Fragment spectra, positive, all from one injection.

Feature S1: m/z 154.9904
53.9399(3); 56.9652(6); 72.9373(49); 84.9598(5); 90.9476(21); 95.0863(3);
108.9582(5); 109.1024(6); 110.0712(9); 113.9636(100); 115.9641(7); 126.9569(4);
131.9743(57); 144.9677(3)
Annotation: Reads as inorganic or metal-containing ion. Eluted at 2.5 min.

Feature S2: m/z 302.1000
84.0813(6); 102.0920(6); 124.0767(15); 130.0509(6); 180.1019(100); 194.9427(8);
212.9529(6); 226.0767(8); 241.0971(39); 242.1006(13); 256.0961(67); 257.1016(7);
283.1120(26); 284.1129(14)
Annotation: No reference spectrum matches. No formula scored well. Small ions: 102.0920 C5H12NO+, 84.0813 C5H10N+. Eluted at 2.5 min.

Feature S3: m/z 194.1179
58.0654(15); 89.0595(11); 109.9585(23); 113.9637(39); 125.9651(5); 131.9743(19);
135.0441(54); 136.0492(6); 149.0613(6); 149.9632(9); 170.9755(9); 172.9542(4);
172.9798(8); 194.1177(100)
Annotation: Best ion formula, uncertain: C11H16NO2+. Eluted at 2.5 min.

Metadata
Organism or sample type: Homo sapiens
MS platform: Q Exactive
Preparation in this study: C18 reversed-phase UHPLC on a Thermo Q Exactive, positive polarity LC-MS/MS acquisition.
Material: blood plasma
Method: C18 RP-UHPLC, positive mode, Q Exactive
Dataset: ONR HumanStudy
